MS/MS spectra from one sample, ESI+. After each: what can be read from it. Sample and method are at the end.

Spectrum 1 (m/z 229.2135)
103.0754 421 C5H11O2+ (C9H18 lost) / 109.1009 134 C8H13+ (C6H16O2 lost) / 117.0900 312 C6H13O2+ (C8H16 lost) / 125.0973 160 C8H13O+ (C6H16O lost) / 135.1167 170 / 140.1145 140 / 145.1197 160 C8H17O2+ (C6H12 lost) / 149.0575 140 / 159.1360 147 C9H19O2+ (C5H10 lost) / 229.2163 999 C14H29O2+ (precursor)
-> C14H29O2+; most likely C14H28O2 as [M+H]+. No structure assigned. This scan alone may not settle the call. Retention 419 s.

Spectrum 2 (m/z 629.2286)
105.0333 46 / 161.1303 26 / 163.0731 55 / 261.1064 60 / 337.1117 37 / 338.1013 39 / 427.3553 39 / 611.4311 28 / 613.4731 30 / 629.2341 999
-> Ion formula probably C34H38NaO10+. This ion alone may not settle the call. Retention 416 s.

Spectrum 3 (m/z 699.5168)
117.0913 176 C6H13O2+ / 133.0852 349 C6H13O3+ / 163.0729 352 C10H11O2+ / 177.1117 600 C8H17O4+ / 221.1354 173 C10H21O5+ / 265.1632 193 C12H25O6+ / 285.2765 349 C18H37O2+ / 330.3038 193 / 479.3943 187 C26H55O7+ / 699.5255 999 C36H75O12+ (precursor)
-> Ion formula probably C36H75O12+. This ion alone may not settle the call. Retention 435 s.

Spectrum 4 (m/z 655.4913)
133.0853 304 C6H13O3+ / 177.1112 415 C8H17O4+ / 221.1394 197 C10H21O5+ / 285.2787 372 C18H37O2+ / 329.3038 235 C20H41O3+ / 337.1031 223 / 338.1082 230 / 415.2507 121 C18H39O10+ / 459.2775 180 C20H43O11+ (C14H28 lost) / 655.4978 999 C34H71O11+ (precursor)
-> Ion formula probably C34H71O11+. This scan alone may not settle the call. Retention 436 s.
Possible structures for C34H70O11 [M+H]+ (probability): 20% CCCCCCCCCCCCCCOCCOCCOCCOCCOCCOCCOCCOCCOCCOCCO; 80% other

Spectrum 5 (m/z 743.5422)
133.0845 340 C6H13O3+ / 161.1162 204 C8H17O3+ / 177.1106 255 C8H17O4+ / 221.1388 259 C10H21O5+ / 265.1596 323 C19H21O+ / 285.2773 223 C18H37O2+ / 329.3037 314 C20H41O3+ / 365.1376 236 / 547.3287 188 C24H51O13+ (C14H28 lost) / 743.5485 999 C38H79O13+ (precursor)
-> Ion formula probably C38H79O13+. This ion alone may not settle the call. Retention 434 s.

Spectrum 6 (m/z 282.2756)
111.0803 84 C7H11O+ (C11H25N lost) / 111.1148 109 C8H15+ (C10H21NO lost) / 114.0926 105 / 121.0991 97 C9H13+ (C9H23NO lost) / 135.1175 96 C10H15+ (C8H21NO lost) / 142.1234 79 C8H16NO+ (C10H20 lost) / 191.1827 69 / 247.2414 206 C18H31+ (H2O + NH3 lost) / 265.2512 380 C18H33O+ (NH3 lost) / 282.2773 999 C18H36NO+ (precursor)
-> Tentatively the lipid FA 18:1 amide (C18H35NO, [M+H]+). Retention 433 s.

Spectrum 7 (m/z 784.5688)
177.1631 38 C13H21+ / 309.2778 787 C20H37O2+ / 310.2829 166 / 441.2239 77 / 441.3525 34 / 731.4663 38 / 767.5491 146 C40H79O13+ (NH3 lost) / 768.5486 94 C39H78NO13+ (CH4 lost) / 782.5565 44 / 784.5748 999 C40H82NO13+ (precursor)
-> Ion formula probably C40H82NO13+. This scan alone may not settle the call. Retention 459 s.
Possible structures for C40H78O13 [M+NH4]+ (probability): 13% CCCCCCCCC=CCCCCCCCC(=O)OCCOCCOCCOCCOCCOCCOCCOCCOCCOCCOCCO (in silico); 87% other

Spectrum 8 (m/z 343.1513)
105.0339 412 C7H5O+ / 106.0347 42 / 119.0847 42 C9H11+ / 125.1323 42 C9H17+ / 141.0945 44 / 163.0757 999 C10H11O2+ (C10H12O3 lost) / 164.0788 126 / 308.6987 51 / 309.2100 45 / 321.2167 44
-> Tentatively Di(propylene glycol) dibenzoate, CC(COCC(C)OC(=O)c1ccccc1)OC(=O)c1ccccc1 (C20H22O5, [M+H]+). This scan alone may not settle the call. Retention 452 s.
Possible structures for C20H22O5 [M+H]+ (probability): 60% Di(propylene glycol) dibenzoate, CC(COCC(C)OC(=O)c1ccccc1)OC(=O)c1ccccc1; 7% 2-(2-benzoyloxypropoxy)propyl benzoate, CC(COC(=O)c1ccccc1)OCC(C)OC(=O)c1ccccc1; 6% 3-(3-benzoyloxypropoxy)propyl benzoate, O=C(OCCCOCCCOC(=O)c1ccccc1)c1ccccc1; 6% 2-(1-benzoyloxypropan-2-yloxy)propyl benzoate, CC(COC(=O)c1ccccc1)OC(C)COC(=O)c1ccccc1; 21% other

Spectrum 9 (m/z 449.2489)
152.1004 77 / 161.1336 69 C9H21S+ / 239.1463 307 / 261.2271 71 / 348.3212 99 / 369.2946 999 C20H42NaO4+ (SO3 lost) / 370.3013 123 / 431.3475 74 / 433.3442 66 / 449.2442 99
-> C20H42NaO7S+; most likely C20H42O7S as [M+Na]+. No structure assigned. This scan alone may not settle the call. Retention 437 s.
Possible structures for C20H42O7S [M+Na]+ (probability): 30% 2-[2-(2-tetradecoxyethoxy)ethoxy]ethyl hydrogen sulfate, CCCCCCCCCCCCCCOCCOCCOCCOS(=O)(=O)O; 70% other

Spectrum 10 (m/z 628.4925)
133.0842 47 C6H13O3+ / 177.1098 54 C8H17O4+ / 265.1661 35 / 285.2792 60 C18H37O2+ / 329.3033 35 C20H41O3+ / 415.2521 41 C18H39O10+ / 611.4704 409 C32H67O10+ (NH3 lost) / 612.4744 141 / 613.4778 32 / 628.4987 999 C32H70NO10+ (precursor)
-> C32H70NO10+; most likely C32H66O10 as [M+NH4]+. No structure assigned. Retention 436 s.
Possible structures for C32H66O10 [M+NH4]+ (probability): 53% CCCCCCCCCCCCCCOCCOCCOCCOCCOCCOCCOCCOCCOCCO; 47% other

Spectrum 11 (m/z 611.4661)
133.0862 505 C6H13O3+ / 177.1114 471 C8H17O4+ / 221.1369 295 C10H21O5+ / 285.2786 291 C18H37O2+ / 309.1859 156 / 327.2005 167 C14H31O8+ / 329.3055 158 C20H41O3+ / 330.3062 154 / 415.2502 203 C18H39O10+ (C14H28 lost) / 611.4695 999 C32H67O10+ (precursor)
-> Ion formula probably C32H67O10+. This scan alone may not settle the call. Retention 437 s.
Possible structures for C32H66O10 [M+H]+ (probability): 24% CCCCCCCCCCCCCCOCCOCCOCCOCCOCCOCCOCCOCCOCCO; 7% CCCCCCCCCCCCOCCCCOCCOCCOCCOCCOCCOCCOCCOCCO; 5% CC(C)(C)OCCCCCCCCCCCCOCCOCCOCCOCCOCCOCCOCCOCCO; 3% CCCCCCCCCCCCOCCC(C)OCCOCCOCCOCCOCCOCCOCCOCCO; 61% other

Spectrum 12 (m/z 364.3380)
105.0329 106 / 133.0849 330 / 151.0966 999 C6H15O4+ / 153.1000 59 / 163.0701 79 / 164.0785 76 / 197.2270 70 C14H29+ (C6H17NO4 lost) / 243.0955 72 / 347.3149 543 C20H43O4+ (NH3 lost) / 348.3134 139
-> Tentatively 2-[2-(2-tetradecoxyethoxy)ethoxy]ethanol, CCCCCCCCCCCCCCOCCOCCOCCO or a related isomer (C20H42O4, [M+NH4]+). Likely class: Organooxygen compounds. This scan alone may not settle the call. Retention 445 s.
Possible structures for C20H42O4 [M+NH4]+ (probability): 59% 2-[2-(2-tetradecoxyethoxy)ethoxy]ethanol, CCCCCCCCCCCCCCOCCOCCOCCO; 41% other

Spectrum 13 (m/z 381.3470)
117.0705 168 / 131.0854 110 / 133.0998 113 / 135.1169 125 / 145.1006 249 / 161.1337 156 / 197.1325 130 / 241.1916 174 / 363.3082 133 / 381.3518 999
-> Ion formula probably C28H45+. This scan alone may not settle the call. Retention 415 s.

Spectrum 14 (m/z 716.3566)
105.0330 219 C7H5O+ / 135.0789 88 C9H11O+ / 177.0917 999 C11H13O2+ / 178.0944 125 / 377.1960 649 C21H29O6+ / 378.1993 213 / 505.2401 168 C27H37O9+ / 577.3027 88 C31H45O10+ (C7H9NO2 lost) / 699.3258 82 C38H51O12+ (NH3 lost) / 716.3607 297 C38H54NO12+ (precursor)
-> Ion formula probably C38H54NO12+. This ion alone may not settle the call. Retention 440 s.

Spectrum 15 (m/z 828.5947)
173.1509 123 C10H21O2+ / 309.2768 999 C20H37O2+ / 310.2838 180 / 347.2726 71 C26H35+ / 811.5748 249 C42H83O14+ (NH3 lost) / 812.5780 92 / 825.5513 104 / 825.9625 71 / 826.5942 64 / 828.6027 943 C42H86NO14+ (precursor)
-> C42H86NO14+; most likely C42H82O14 as [M+NH4]+. No structure assigned. This scan alone may not settle the call. Retention 458 s.
Possible structures for C42H82O14 [M+NH4]+ (probability): 41% CCCCCCCCC=CCCCCCCCC(=O)OCCOCCOCCOCCOCCOCCOCCOCCOCCOCCOCCOCCO; 3% CCCCCCCCC=CCCCCCCCC(=O)C(O)COCCOCCOCCOCCOCCOCCOCCOCCOCCOCCOCCO; 56% other

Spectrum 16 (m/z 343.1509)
105.0332 388 C7H5O+ / 106.0404 39 / 149.1335 32 / 163.0741 999 C10H11O2+ (C10H12O3 lost) / 164.0779 115 / 218.0749 37 / 219.0301 34 / 240.2279 33 / 301.1401 44 C18H21O4+ (C2H2O lost) / 308.7404 38
-> [M+H]+ of C20H22O5; probably Di(propylene glycol) dibenzoate, CC(COCC(C)OC(=O)c1ccccc1)OC(=O)c1ccccc1 or a near isomer. Retention 419 s.
Possible structures for C20H22O5 [M+H]+ (probability): 30% Di(propylene glycol) dibenzoate, CC(COCC(C)OC(=O)c1ccccc1)OC(=O)c1ccccc1; 11% 2-(2-benzoyloxypropoxy)propyl benzoate, CC(COC(=O)c1ccccc1)OCC(C)OC(=O)c1ccccc1; 10% 3-(3-benzoyloxypropoxy)propyl benzoate, O=C(OCCCOCCCOC(=O)c1ccccc1)c1ccccc1; 9% 2-(1-benzoyloxypropan-2-yloxy)propyl benzoate, CC(COC(=O)c1ccccc1)OC(C)COC(=O)c1ccccc1; 40% other

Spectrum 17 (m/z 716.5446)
133.0858 35 C6H13O3+ / 141.1635 19 C10H21+ / 177.1112 24 C8H17O4+ / 285.2773 27 C18H37O2+ / 286.2807 18 / 329.3041 26 C20H41O3+ / 417.3489 21 / 699.5266 162 C36H75O12+ (NH3 lost) / 700.5269 67 / 716.5514 999 C36H78NO12+ (precursor)
-> Ion formula probably C36H78NO12+. This scan alone may not settle the call. Retention 436 s.
Possible structures for C36H74O12 [M+NH4]+ (probability): 20% CCCCCCCCCCCCCCOCCOCCOCCOCCOCCOCCOCCOCCOCCOCCOCCO; 80% other

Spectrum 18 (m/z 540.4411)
133.0850 143 / 177.1107 111 / 221.1381 38 / 285.2784 70 C18H37O2+ / 327.1998 171 C14H31O8+ / 329.3038 95 / 523.4199 999 C28H59O8+ (NH3 lost) / 524.4231 270 / 525.4279 53 / 540.4457 580 C28H62NO8+ (precursor)
-> Tentatively CCCCCCCCCCCCCCOCCOCCOCCOCCOCCOCCOCCO or a related isomer (C28H58O8, [M+NH4]+). Retention 439 s.
Possible structures for C28H58O8 [M+NH4]+ (probability): 65% CCCCCCCCCCCCCCOCCOCCOCCOCCOCCOCCOCCO; 35% other

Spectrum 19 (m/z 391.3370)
107.0679 117 C4H11O3+ / 133.0859 497 / 151.0945 229 C6H15O4+ / 177.1112 462 / 178.1180 109 / 195.1215 999 C8H19O5+ (C14H28 lost) / 197.2247 109 C14H29+ (C8H18O5 lost) / 241.2550 104 / 285.2780 144 C18H37O2+ (C4H10O3 lost) / 391.3387 837 C22H47O5+ (precursor)
-> Ion formula probably C22H47O5+. This scan alone may not settle the call. Retention 443 s.
Possible structures for C22H46O5 [M+H]+ (probability): 33% 2-[2-[2-(2-tetradecoxyethoxy)ethoxy]ethoxy]ethanol, CCCCCCCCCCCCCCOCCOCCOCCOCCO; 67% other

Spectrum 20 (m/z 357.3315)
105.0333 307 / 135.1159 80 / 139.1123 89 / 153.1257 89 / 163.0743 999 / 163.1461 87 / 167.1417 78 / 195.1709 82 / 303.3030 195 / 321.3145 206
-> C22H45O3+; most likely C22H44O3 as [M+H]+. No structure assigned. Retention 457 s.

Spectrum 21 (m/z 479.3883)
133.0847 999 / 177.1122 517 / 221.1364 161 / 239.1461 202 C10H23O6+ / 241.2500 225 C16H33O+ / 283.1758 765 C12H27O7+ (C14H28 lost) / 285.2773 164 C18H37O2+ (C8H18O5 lost) / 286.2787 263 / 329.3024 175 C20H41O3+ (C6H14O4 lost) / 479.3932 651 C26H55O7+ (precursor)
-> Ion formula probably C26H55O7+. This scan alone may not settle the call. Retention 441 s.
Possible structures for C26H54O7 [M+H]+ (probability): 24% 3,6,9,12,15,18-Hexaoxadotriacontan-1-ol, CCCCCCCCCCCCCCOCCOCCOCCOCCOCCOCCO; 7% CC(C)(C)OCCCCCCCCCCCCOCCOCCOCCOCCOCCO; 3% CCCCCCCCCCCCCCC(O)COCCOCCOCCOCCOCCO; 3% CCCCCCCCCCCCCCOCOCCCOCCOCCOCCOCCO; 63% other

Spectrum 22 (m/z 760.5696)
133.0848 26 C6H13O3+ / 177.1126 19 C8H17O4+ / 221.1366 15 C10H21O5+ / 265.1641 16 C12H25O6+ / 285.2772 23 C18H37O2+ / 329.3021 19 C20H41O3+ / 547.3351 13 C24H51O13+ / 743.5515 70 C38H79O13+ (NH3 lost) / 744.5526 65 / 760.5781 999 C38H82NO13+ (precursor)
-> Tentatively CCCCCCCCCCCCCCOCCOCCOCCOCCOCCOCCOCCOCCOCCOCCOCCOCCO or a related isomer (C38H78O13, [M+NH4]+). Retention 433 s.
Possible structures for C38H78O13 [M+NH4]+ (probability): 50% CCCCCCCCCCCCCCOCCOCCOCCOCCOCCOCCOCCOCCOCCOCCOCCOCCO; 50% other

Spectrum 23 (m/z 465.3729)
133.0863 431 / 177.1116 274 / 178.1161 151 / 183.2128 160 / 195.1216 260 C8H19O5+ / 239.1507 154 / 277.2152 137 / 283.1737 999 C12H27O7+ (C13H26 lost) / 284.1768 154 / 465.3772 377 C25H53O7+ (precursor)
-> Ion formula probably C25H53O7+. This scan alone may not settle the call. Retention 415 s.
Possible structures for C25H52O7 [M+H]+ (probability): 23% CCCCCCCCCCCCCOCCOCCOCCOCCOCCOCCO; 6% CCCCCCCCC(CCCC)OCCOCCOCCOCCOCCOCCO; 6% CCCCCCCC(CCCCC)OCCOCCOCCOCCOCCOCCO; 3% CC(C)CCCCCCCCCCOCCOCCOCCOCCOCCOCCO; 3% CCCCCCC(CCCCC)COCCOCCOCCOCCOCCOCCO; 59% other

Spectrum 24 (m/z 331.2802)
105.0326 193 / 109.1010 160 C8H13+ / 137.1320 235 C10H17+ (C9H22O4 lost) / 149.0596 791 / 150.0620 126 / 239.2365 514 C16H31O+ (C3H8O3 lost) / 240.2385 187 / 257.2456 153 C16H33O2+ (C3H6O2 lost) / 313.2716 999 C19H37O3+ (H2O lost) / 314.2748 326
-> C19H39O4+; most likely C19H38O4 as [M+H]+. No structure assigned. This scan alone may not settle the call. Retention 432 s.

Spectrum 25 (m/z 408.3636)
133.0853 116 / 151.0959 31 / 177.1125 54 / 195.1221 304 C8H19O5+ / 197.2244 39 / 285.2768 47 / 329.3068 32 / 391.3412 999 C22H47O5+ (NH3 lost) / 392.3443 227
-> Tentatively 2-[2-[2-(2-tetradecoxyethoxy)ethoxy]ethoxy]ethanol, CCCCCCCCCCCCCCOCCOCCOCCOCCO or a related isomer (C22H46O5, [M+NH4]+). Likely class: Organooxygen compounds. Retention 443 s.
Possible structures for C22H46O5 [M+NH4]+ (probability): 61% 2-[2-[2-(2-tetradecoxyethoxy)ethoxy]ethoxy]ethanol, CCCCCCCCCCCCCCOCCOCCOCCOCCO; 39% other

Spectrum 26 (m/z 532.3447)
133.0853 146 C6H13O3+ / 155.1064 100 C9H15O2+ / 239.1525 97 / 277.2153 166 / 321.2387 110 / 387.2558 107 C21H39O4S+ (C3H15NO5 lost) / 435.3674 999 C24H51O6+ (H3NO3S lost) / 436.3664 336 / 452.3957 230 / 453.3970 87
-> Ion formula probably C24H54NO9S+. This scan alone may not settle the call. Retention 448 s.
Possible structures for C24H50O9S [M+NH4]+ (probability): 33% CCCCCCCCCCCCCCOCCOCCOCCOCCOCCOS(=O)(=O)O; 67% other

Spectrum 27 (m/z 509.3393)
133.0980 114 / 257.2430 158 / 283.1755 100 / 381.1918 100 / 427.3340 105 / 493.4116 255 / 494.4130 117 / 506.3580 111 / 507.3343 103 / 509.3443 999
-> Ion formula probably C27H50NaO7+. This ion alone may not settle the call. Retention 460 s.

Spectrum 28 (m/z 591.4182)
107.0459 32 / 107.0844 35 / 411.3610 999 C29H47O+ (C6H12O6 lost) / 412.3656 343 / 413.3658 74 / 429.3710 90 C29H49O2+ (C6H10O5 lost) / 430.3787 50 / 591.4227 133 C35H59O7+ (precursor)
-> Tentatively CCC(CCC(C)C1CCC2C3C(=O)C=C4CC(OC5OC(CO)C(O)C(O)C5O)CCC4(C)C3CCC12C)C(C)C or a related isomer (C35H58O7, [M+H]+). Retention 434 s.
Possible structures for C35H58O7 [M+H]+ (probability): 59% CCC(CCC(C)C1CCC2C3C(=O)C=C4CC(OC5OC(CO)C(O)C(O)C5O)CCC4(C)C3CCC12C)C(C)C; 41% other

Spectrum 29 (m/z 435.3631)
133.0850 947 / 177.1118 567 / 197.2280 193 / 221.1373 144 / 239.1473 999 C10H23O6+ (C14H28 lost) / 240.1499 119 / 247.1735 138 / 285.2807 185 / 329.3031 252 C20H41O3+ (C4H10O3 lost) / 435.3659 975 C24H51O6+ (precursor)
-> Ion formula probably C24H51O6+. This scan alone may not settle the call. Retention 442 s.
Possible structures for C24H50O6 [M+H]+ (probability): 27% CCCCCCCCCCCCCCOCCOCCOCCOCCOCCO; 4% CCCCCCCCOCCOCCOCCOCCOCCOCCCCCC; 3% CCCCCCCOCCOCCOCCOCCOCCOCCCCCCC; 66% other

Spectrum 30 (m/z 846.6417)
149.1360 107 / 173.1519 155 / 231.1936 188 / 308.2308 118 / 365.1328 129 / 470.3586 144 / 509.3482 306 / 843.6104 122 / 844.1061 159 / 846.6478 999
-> Ion formula probably C43H92NO14+. This scan alone may not settle the call. Retention 461 s.

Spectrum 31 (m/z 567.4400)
133.0857 835 C6H13O3+ / 177.1096 570 C8H17O4+ / 178.1133 186 / 221.1369 213 C10H21O5+ / 241.2515 247 C16H33O+ / 285.2806 289 / 329.3036 634 C20H41O3+ / 371.2263 588 C16H35O9+ (C14H28 lost) / 372.2282 341 / 567.4449 999 C30H63O9+ (precursor)
-> Ion formula probably C30H63O9+. This scan alone may not settle the call. Retention 438 s.
Possible structures for C30H62O9 [M+H]+ (probability): 21% CCCCCCCCCCCCCCOCCOCCOCCOCCOCCOCCOCCOCCO; 4% CC(C)(C)OCCCCCCCCCCCCOCCOCCOCCOCCOCCOCCOCCO; 75% other

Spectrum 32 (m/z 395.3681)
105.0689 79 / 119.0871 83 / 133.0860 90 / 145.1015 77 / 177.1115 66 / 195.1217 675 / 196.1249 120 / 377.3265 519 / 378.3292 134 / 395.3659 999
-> Ion formula probably C29H47+. This scan alone may not settle the call. Retention 422 s.

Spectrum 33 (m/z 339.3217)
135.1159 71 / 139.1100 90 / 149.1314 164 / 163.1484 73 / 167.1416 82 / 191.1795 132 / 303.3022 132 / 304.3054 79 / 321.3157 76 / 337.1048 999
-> Ion formula probably C22H43O2+. This scan alone may not settle the call. Some main peaks are unassigned, so the spectrum may be mixed. Retention 457 s.

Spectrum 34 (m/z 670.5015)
111.0794 161 C7H11O+ / 133.0871 113 / 283.2597 317 C18H35O2+ / 589.4288 999 C32H61O9+ (C2H11NO2 lost) / 590.4311 414 / 653.4592 97 / 661.4448 107 / 667.4698 131 / 668.4828 122 / 670.5080 286 C34H72NO11+ (precursor)
-> C34H72NO11+; most likely C34H68O11 as [M+NH4]+. No structure assigned. This scan alone may not settle the call. Retention 455 s.
Possible structures for C34H68O11 [M+NH4]+ (probability): 49% CCCCCCCCCCCCCCCC(=O)OCCOCCOCCOCCOCCOCCOCCOCCOCCO; 51% other

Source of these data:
Source: Homo sapiens
Instrument: maXis
Preparation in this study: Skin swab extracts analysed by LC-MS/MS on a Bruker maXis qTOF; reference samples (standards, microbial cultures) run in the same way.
Material: skin swab
Data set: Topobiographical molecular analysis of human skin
